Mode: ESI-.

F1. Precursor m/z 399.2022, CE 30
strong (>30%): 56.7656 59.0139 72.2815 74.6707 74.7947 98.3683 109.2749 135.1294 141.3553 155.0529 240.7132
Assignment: Tentative composition C20H31O8-. A better scan would help confirm this. Much of the strong signal is not assigned to this ion. The spectrum may be mixed. RT = 5.6 min

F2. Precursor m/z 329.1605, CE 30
strong (>30%): 59.0139 [C2H3O2-] 329.1608 [precursor]
medium (5-30%): 57.0346 [C3H5O-] 87.0090 [C3H3O3-] 143.0723 [C7H11O3-] 155.1071 [C9H15O2-] 168.7895 236.1702
Assignment: Tentative composition C16H25O7-. A better scan would help confirm this. Estimated probability 0.81. The spectrum may be mixed. RT = 5.6 min

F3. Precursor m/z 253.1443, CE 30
strong (>30%): 209.1538 [C13H21O2-]
medium (5-30%): 209.1325
Assignment: Ion C14H21O4-, likely [M-H]- of C14H22O4; structure open. A better scan would help confirm this. Estimated probability 0.72. The spectrum may be mixed. RT = 5.6 min.
Possible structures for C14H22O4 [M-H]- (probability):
  C=C1C(=O)OC(CCCCCCCC)C1C(=O)O (23%)
  4-methyl-2-octyl-5-oxo-2H-furan-3-carboxylic acid, CCCCCCCCC1OC(=O)C(C)=C1C(=O)O (4%)
  not listed (73%)

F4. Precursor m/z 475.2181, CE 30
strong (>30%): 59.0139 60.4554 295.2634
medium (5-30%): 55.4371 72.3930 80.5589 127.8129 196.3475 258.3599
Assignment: Tentative composition C22H35O11-. This ion alone may not settle the call. Much of the strong signal is not assigned to this ion. The spectrum may be mixed. RT = 5.6 min

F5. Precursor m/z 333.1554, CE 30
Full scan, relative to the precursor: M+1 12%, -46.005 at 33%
strong (>30%): 57.0347 [C3H5O-] 59.0139 [C2H3O2-] 87.0089 [C3H3O3-] 143.0706 [C7H11O3-]
medium (5-30%): 67.0418 91.0994 113.0610 [C6H9O2-] 153.0648 195.8126 207.7780 297.2782
Assignment: Tentative composition C15H25O8-. Estimated probability 0.74. RT = 5.6 min

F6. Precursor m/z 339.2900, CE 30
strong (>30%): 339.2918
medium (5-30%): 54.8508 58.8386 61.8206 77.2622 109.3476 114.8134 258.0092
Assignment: Tentative composition C21H39O3-. A better scan would help confirm this. The spectrum may be mixed. RT = 5.6 min

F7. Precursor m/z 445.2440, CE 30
strong (>30%): 59.0139 [C2H3O2-]
medium (5-30%): 58.0047 65.0521 268.9812 431.1346 445.2466 [precursor]
Assignment: Tentative composition C22H37O9-. A better scan would help confirm this. Estimated probability 0.86. The spectrum may be mixed. RT = 5.6 min

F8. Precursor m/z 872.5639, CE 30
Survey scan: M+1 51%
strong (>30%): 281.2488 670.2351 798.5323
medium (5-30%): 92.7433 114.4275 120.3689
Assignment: Ion C46H83NO12P-, likely [M-H]- of C46H84NO12P; structure open. RT = 5.6 min

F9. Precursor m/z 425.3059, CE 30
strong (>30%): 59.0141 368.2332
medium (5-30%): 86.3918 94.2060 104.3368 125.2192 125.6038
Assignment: Tentative composition C28H41O3-. A better scan would help confirm this. The spectrum may be mixed. RT = 5.6 min

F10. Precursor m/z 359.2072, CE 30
strong (>30%): 59.0139 [C2H3O2-]
medium (5-30%): 56.2298 113.0600 [C6H9O2-] 117.5670 119.6309
Assignment: Tentative composition C18H31O7-. Estimated probability 0.80. The spectrum may be mixed. RT = 5.6 min

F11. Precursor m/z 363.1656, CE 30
strong (>30%): 57.0345 [C3H5O-] 59.0138 [C2H3O2-] 97.0657 [C6H9O-] 113.0613 [C6H9O2-] 262.8899
medium (5-30%): 73.0295 [C3H5O2-]
Assignment: Tentative composition C16H27O9-. Estimated probability 0.62. The spectrum may be mixed. RT = 5.6 min

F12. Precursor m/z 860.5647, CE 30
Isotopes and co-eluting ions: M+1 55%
strong (>30%): 267.2330 [C17H31O2-] 293.2123 [C18H29O3-]
medium (5-30%): 168.0430 [C4H11NO4P-] 195.1390 [C12H19O2-] 223.1340 [C13H19O3-] 224.0692 [C7H15NO5P-] 279.1968 [C17H27O3-] 281.2487 [C18H33O2-] 294.2154 307.2279 [C19H31O3-] 492.3098 [C24H47NO7P-] 698.4410 [C37H65NO9P-] 768.5195 [C42H75NO9P-]
weak (<5%): 113.0971 [C7H13O-] 152.9957 [C3H6O5P-] 268.2364 295.2281 [C18H31O3-] 786.5312 [C42H77NO10P-]
Assignment: Tentatively the lipid PC 36:3;O2 (C44H82NO10P, [M+HCOO]-). Estimated probability 0.55. RT = 5.6 min

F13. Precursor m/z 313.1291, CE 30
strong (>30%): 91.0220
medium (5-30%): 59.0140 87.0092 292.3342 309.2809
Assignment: The ion is C15H21O7-. This ion alone may not settle the call. Much of the strong signal is not assigned to this ion. The spectrum may be mixed. RT = 5.6 min

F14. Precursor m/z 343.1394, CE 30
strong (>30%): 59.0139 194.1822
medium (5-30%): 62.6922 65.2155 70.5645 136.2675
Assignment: Tentative composition C16H23O8-. A better scan would help confirm this. Much of the strong signal is not assigned to this ion. The spectrum may be mixed. RT = 5.6 min

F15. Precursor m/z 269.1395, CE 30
strong (>30%): 52.0407 57.0347 [C3H5O-] 59.0136 [C2H3O2-] 70.0633 72.9927 [C2HO3-] 143.0715 [C7H11O3-]
Assignment: Tentative composition C14H21O5-. A better scan would help confirm this. Estimated probability 0.83. The spectrum may be mixed. RT = 5.6 min

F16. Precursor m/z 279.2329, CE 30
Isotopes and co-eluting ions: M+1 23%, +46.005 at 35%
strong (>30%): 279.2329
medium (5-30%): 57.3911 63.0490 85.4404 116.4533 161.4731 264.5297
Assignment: Tentative composition C18H31O2-. A better scan would help confirm this. RT = 5.6 min

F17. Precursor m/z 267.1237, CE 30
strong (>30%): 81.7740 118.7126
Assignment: Tentative composition C14H19O5-. This ion alone may not settle the call. The spectrum may be mixed. RT = 5.6 min

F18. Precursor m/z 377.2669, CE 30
strong (>30%): 295.2646 [C19H35O2-]
medium (5-30%): 59.0138 [C2H3O2-] 88.5032 98.5475 101.2764 139.8748 192.3625 202.4961
Assignment: The ion is C21H38NaO4-. This ion alone may not settle the call. Estimated probability 0.93. The spectrum may be mixed. RT = 5.6 min

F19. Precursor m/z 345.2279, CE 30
strong (>30%): 59.0138 [C2H3O2-]
medium (5-30%): 57.0350 [C3H5O-] 87.0090 [C3H3O3-] 97.0663 [C6H9O-] 112.9611 113.0606 [C6H9O2-] 126.8499 139.0772 [C8H11O2-] 183.8608
Assignment: Tentative composition C18H33O6-. Estimated probability 0.85. The spectrum may be mixed. RT = 5.6 min

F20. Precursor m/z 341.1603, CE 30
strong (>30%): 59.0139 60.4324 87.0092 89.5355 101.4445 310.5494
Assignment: The ion is C17H25O7-. The spectrum may be mixed. RT = 5.6 min

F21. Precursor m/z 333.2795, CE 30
strong (>30%): 59.0138 [C2H3O2-] 87.0087 333.2796 [precursor]
medium (5-30%): 89.9269 113.0608 [C6H9O2-]
Assignment: Tentative composition C22H37O2-. Estimated probability 0.54. The spectrum may be mixed. RT = 5.6 min

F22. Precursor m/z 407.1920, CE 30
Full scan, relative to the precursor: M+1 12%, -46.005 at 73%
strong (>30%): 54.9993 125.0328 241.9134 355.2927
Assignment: Tentative composition C18H31O10-. A better scan would help confirm this. Much of the strong signal is not assigned to this ion. RT = 5.6 min

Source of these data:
Mass spectrometer: Thermo Orbitrap ID-X Tribrid
Method: negative mode lipidomics, C18
Run type: pooled QC
Run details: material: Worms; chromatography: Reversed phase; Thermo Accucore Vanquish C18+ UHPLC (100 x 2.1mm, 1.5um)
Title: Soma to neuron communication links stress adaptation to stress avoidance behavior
